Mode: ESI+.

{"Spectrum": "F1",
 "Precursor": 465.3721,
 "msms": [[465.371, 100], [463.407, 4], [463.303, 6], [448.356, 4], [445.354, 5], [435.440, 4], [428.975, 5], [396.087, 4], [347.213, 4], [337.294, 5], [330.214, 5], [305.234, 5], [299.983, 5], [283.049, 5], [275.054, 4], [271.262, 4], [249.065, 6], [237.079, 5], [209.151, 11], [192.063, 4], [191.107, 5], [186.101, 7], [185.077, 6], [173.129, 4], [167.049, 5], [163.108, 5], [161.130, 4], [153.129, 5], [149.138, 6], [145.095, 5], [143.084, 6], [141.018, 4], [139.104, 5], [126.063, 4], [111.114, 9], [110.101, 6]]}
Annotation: Ion formula probably C30H50NaO2+. This ion alone may not settle the call. Retention time: 6.2 min.

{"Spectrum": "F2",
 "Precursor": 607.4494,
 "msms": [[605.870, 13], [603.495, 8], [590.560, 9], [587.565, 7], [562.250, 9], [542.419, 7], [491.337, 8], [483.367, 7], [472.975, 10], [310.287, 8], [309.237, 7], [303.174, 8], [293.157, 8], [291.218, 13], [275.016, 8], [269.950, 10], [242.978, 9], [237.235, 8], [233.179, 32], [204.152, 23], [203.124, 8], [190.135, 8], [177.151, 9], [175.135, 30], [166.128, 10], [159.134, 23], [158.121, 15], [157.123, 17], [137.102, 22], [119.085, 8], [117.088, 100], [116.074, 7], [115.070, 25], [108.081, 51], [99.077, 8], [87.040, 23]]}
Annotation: By mass alone: 157.123 C9H17O2+, 108.081 C7H10N+. Retention time: 7.2 min.

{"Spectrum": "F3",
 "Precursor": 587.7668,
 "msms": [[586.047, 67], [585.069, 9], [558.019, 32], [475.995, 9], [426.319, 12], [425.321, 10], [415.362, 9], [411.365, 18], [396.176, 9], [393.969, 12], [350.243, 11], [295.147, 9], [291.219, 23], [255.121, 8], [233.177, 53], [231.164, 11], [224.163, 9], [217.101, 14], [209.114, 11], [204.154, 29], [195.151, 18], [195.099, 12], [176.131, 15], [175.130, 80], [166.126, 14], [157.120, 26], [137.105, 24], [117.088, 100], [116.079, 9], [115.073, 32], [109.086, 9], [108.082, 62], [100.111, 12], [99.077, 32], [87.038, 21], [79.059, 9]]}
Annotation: By mass alone: 108.082 C7H10N+, 100.111 C6H14N+. Retention time: 6.9 min.

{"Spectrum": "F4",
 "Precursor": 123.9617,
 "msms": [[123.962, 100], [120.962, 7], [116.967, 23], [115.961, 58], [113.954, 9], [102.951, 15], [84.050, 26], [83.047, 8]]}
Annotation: Likely inorganic or metal-containing ion. A better scan would help confirm this. Estimated probability 0.67. Retention time: 7.5 min.

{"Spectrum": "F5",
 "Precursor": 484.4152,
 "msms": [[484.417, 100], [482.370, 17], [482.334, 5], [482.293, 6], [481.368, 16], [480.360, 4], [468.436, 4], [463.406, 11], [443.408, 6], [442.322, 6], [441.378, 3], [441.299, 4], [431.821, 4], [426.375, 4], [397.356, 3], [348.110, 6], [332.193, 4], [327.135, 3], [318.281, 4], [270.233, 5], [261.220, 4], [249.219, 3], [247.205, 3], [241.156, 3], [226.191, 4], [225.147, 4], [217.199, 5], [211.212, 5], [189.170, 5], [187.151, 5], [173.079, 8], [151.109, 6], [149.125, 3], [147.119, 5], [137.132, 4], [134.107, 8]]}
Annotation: Ion formula probably C32H54NO2+. This ion alone may not settle the call. Retention time: 6.2 min.

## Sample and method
Source: Homo sapiens
Instrument: maXis
Study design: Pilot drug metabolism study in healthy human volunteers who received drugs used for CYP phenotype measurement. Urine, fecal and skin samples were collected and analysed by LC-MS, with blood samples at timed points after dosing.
Sample metadata: clinical group: healthy; material: skin
Data set: DrugMetabolism
Keywords: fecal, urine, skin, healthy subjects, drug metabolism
